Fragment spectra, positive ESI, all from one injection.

{"id": "S1", "selectedIonMz": 559.4564, "x": [557.3981, 516.3309, 515.3249, 435.2931, 283.2666, 263.0992, 255.2310, 228.2013, 227.1992, 190.9005, 185.1121, 138.0634, 124.0852, 123.8964], "rel_int": [42, 42, 59, 30, 50, 30, 103, 109, 1000, 52, 35, 33, 94, 51], "assignment": ["", "", "", "", "", "", "C16H31O2+", "", "C14H27O2+", "", "", "", "", ""]}
ID: Likely formula C32H62O7 ([M+H]+, ion C32H63O7+). A better scan would help confirm this. It comes off at 9.2 min.
Structure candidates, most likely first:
- CCCCCCCCCCCC(=O)OCCOCCOCCOCCOC(=O)CCCCCCCCCCC as [M+H]+: 0.45
- CCCCCCCCCCCC(=O)OCCOCCOCCOCCOCCOCCOCCCCCCCC as [M+H-H2O]+: 0.07
- other: 0.48

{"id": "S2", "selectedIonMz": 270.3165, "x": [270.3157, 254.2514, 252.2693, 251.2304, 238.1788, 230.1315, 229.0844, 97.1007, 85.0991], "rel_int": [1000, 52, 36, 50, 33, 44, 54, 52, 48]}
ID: Ion formula probably C18H40N+. It comes off at 9.2 min.

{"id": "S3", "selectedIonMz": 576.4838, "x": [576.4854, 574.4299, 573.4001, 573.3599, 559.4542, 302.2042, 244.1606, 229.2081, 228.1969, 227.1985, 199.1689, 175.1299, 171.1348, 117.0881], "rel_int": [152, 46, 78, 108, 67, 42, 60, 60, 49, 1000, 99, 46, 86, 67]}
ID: Ion formula probably C32H66NO7+. It comes off at 9.2 min.

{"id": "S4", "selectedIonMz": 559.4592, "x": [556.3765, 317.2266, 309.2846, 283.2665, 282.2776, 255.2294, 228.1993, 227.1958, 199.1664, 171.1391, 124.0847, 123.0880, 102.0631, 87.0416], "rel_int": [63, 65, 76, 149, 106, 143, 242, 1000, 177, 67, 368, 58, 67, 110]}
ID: Ion formula probably C32H63O7+. A better scan would help confirm this. Some main peaks are unassigned, so the spectrum may be mixed. It comes off at 9.3 min.

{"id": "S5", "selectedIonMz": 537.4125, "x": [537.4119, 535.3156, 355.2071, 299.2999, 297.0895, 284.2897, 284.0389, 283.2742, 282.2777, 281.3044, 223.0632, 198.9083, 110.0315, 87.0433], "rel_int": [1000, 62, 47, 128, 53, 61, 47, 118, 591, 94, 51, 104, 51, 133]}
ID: Ion formula probably C30H58NaO6+. This ion alone may not settle the call. It comes off at 9.3 min.

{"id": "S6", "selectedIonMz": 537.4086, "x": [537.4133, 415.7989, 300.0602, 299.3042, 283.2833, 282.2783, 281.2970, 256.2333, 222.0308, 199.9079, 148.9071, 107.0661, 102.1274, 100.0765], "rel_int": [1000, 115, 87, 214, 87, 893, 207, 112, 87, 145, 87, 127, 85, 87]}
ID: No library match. Formula: undetermined. Low-mass fragments fit 102.1274 C6H16N+, 100.0765 C5H10NO+. It comes off at 9.3 min.

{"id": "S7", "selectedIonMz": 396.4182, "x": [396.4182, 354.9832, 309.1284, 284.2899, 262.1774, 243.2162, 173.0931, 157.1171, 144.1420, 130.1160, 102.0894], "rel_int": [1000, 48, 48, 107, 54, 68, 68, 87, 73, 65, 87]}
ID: Ion formula probably C26H54NO+. It comes off at 9.4 min.

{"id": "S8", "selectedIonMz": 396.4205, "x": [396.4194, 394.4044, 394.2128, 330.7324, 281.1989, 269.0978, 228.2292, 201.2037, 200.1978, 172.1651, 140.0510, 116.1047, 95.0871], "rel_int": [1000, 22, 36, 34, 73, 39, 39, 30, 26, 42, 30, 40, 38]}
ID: Ion formula probably C26H54NO+. A better scan would help confirm this. It comes off at 9.4 min.

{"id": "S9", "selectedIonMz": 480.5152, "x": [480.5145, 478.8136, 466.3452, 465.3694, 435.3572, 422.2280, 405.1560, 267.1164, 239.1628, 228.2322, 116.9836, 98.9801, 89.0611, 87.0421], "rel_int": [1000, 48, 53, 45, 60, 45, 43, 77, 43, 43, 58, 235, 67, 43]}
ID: Ion formula probably C32H66NO+. A better scan would help confirm this. It comes off at 9.4 min.

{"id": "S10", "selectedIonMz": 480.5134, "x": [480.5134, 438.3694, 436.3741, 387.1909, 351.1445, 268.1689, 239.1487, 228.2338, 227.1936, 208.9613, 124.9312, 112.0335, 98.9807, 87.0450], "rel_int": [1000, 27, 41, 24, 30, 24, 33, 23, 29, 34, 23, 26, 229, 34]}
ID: Ion formula probably C32H66NO+. A better scan would help confirm this. It comes off at 9.4 min.

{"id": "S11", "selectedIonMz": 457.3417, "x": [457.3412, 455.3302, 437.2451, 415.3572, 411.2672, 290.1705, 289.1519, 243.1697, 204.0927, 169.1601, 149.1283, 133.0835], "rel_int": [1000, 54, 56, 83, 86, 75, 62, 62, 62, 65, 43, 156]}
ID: Ion formula probably C28H45N2O3+. A better scan would help confirm this. It comes off at 9.4 min.

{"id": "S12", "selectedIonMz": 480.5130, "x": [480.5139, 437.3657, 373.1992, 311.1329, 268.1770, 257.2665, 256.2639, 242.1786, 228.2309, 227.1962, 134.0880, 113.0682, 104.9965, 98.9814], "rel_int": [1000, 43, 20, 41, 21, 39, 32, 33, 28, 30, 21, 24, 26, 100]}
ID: Ion formula probably C32H66NO+. It comes off at 9.5 min.

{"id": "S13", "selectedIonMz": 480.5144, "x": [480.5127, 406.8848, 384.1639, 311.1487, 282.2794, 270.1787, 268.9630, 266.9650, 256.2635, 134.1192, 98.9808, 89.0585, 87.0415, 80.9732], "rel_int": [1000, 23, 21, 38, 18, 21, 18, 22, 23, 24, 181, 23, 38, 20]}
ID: Ion formula probably C32H66NO+. A better scan would help confirm this. It comes off at 9.5 min.

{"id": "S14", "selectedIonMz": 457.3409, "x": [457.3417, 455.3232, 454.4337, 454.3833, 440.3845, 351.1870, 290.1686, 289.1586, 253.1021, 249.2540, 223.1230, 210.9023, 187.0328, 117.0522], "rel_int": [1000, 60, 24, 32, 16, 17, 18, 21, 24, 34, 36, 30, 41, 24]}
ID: Ion formula probably C28H45N2O3+. A better scan would help confirm this. It comes off at 9.5 min.

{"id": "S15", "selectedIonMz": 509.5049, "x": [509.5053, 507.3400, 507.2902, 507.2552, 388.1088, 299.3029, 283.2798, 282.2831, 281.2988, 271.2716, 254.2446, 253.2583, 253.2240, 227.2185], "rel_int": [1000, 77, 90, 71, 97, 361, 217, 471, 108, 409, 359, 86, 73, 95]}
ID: Ion formula probably C32H65N2O2+. A better scan would help confirm this. It comes off at 9.7 min.

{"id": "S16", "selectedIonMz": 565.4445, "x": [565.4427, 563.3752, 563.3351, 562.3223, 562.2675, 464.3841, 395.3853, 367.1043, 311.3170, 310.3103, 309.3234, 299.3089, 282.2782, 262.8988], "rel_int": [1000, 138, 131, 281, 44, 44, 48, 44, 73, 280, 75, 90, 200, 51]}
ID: Ion formula probably C32H62NaO6+. This ion alone may not settle the call. It comes off at 9.7 min.

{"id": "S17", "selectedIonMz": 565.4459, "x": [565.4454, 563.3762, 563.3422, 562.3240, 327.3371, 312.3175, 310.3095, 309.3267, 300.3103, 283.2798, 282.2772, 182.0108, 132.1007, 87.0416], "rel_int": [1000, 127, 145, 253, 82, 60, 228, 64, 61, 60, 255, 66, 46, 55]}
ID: Ion formula probably C32H62NaO6+. This ion alone may not settle the call. It comes off at 9.7 min.

{"id": "S18", "selectedIonMz": 538.5206, "x": [521.5067, 521.4353, 521.3929, 520.5089, 479.3213, 311.2930, 283.2766, 282.2757, 281.2946, 265.2703, 264.2671, 252.2660, 117.0700, 87.0419], "rel_int": [272, 70, 72, 787, 107, 72, 150, 363, 86, 145, 1000, 131, 68, 93], "assignment": ["", "", "", "C34H66NO2+ (loss of H2O)", "", "C20H39O2+", "", "", "", "", "C18H34N+", "", "C9H9+", ""]}
ID: Likely the lipid Cer 34:1;O2 (C34H67NO3, [M+H]+). A better scan would help confirm this. It comes off at 9.9 min.

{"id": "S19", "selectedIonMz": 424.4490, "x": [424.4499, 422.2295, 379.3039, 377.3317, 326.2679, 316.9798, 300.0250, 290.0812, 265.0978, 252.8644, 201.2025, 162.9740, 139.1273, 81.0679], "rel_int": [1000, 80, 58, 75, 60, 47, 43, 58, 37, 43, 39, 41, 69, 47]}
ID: Ion formula probably C28H58NO+. A better scan would help confirm this. It comes off at 9.9 min.

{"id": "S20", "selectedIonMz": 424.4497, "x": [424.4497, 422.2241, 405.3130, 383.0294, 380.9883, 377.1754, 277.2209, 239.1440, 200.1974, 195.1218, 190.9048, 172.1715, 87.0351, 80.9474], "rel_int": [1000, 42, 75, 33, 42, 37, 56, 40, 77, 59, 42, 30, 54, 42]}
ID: Ion formula probably C28H58NO+. A better scan would help confirm this. It comes off at 10.0 min.

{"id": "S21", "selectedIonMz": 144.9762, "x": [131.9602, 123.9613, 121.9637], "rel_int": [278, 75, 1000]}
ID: Reads as inorganic or metal-containing ion. It comes off at 10.0 min.

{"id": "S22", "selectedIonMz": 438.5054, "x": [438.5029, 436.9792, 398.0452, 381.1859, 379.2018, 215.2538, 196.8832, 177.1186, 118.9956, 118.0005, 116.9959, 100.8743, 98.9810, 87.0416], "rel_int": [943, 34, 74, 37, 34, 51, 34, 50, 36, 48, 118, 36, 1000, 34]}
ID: Reads as inorganic or metal-containing ion. A better scan would help confirm this. It comes off at 10.0 min.

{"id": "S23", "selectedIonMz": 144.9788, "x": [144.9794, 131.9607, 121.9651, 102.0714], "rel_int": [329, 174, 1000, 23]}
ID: Reads as inorganic or metal-containing ion. A better scan would help confirm this. It comes off at 10.1 min.

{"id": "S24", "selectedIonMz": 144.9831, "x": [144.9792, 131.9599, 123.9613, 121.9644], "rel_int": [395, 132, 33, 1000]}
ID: Ion formula probably C5H2N2NaS+. The call may need more than this one scan. Some main peaks are unassigned, so the spectrum may be mixed. It comes off at 10.2 min.

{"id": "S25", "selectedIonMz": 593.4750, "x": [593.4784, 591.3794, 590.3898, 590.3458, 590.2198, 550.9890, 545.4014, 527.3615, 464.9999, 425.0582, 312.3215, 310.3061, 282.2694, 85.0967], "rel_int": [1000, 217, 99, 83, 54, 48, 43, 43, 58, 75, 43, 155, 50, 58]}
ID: Ion formula probably C36H65O6+. A better scan would help confirm this. It comes off at 10.3 min.

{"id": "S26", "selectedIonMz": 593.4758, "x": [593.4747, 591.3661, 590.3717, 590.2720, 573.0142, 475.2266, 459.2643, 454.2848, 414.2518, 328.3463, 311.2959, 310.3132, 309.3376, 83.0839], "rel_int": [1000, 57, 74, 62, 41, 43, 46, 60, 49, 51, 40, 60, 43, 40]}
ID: Ion formula probably C36H65O6+. A better scan would help confirm this. It comes off at 10.3 min.

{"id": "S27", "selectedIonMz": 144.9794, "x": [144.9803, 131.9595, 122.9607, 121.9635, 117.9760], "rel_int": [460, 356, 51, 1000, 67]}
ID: Reads as inorganic or metal-containing ion. A better scan would help confirm this. It comes off at 10.3 min.

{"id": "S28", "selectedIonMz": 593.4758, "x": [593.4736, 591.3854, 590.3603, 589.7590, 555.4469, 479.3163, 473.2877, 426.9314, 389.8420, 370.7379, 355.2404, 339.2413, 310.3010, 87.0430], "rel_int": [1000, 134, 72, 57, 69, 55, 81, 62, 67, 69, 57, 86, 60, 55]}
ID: Ion formula probably C36H65O6+. A better scan would help confirm this. It comes off at 10.3 min.

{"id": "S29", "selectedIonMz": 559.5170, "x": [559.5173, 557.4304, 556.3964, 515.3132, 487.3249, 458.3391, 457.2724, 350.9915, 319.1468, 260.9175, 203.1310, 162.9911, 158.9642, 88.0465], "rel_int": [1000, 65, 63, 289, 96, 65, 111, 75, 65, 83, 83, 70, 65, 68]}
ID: Ion formula probably C34H68N2NaO2+. This ion alone may not settle the call. It comes off at 10.4 min.

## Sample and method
Species: Homo sapiens
MS platform: maXis
Study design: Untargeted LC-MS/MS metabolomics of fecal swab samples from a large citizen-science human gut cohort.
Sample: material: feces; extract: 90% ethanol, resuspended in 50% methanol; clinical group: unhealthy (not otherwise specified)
Project: AmericanGut3K dataset
Keywords: Fecal
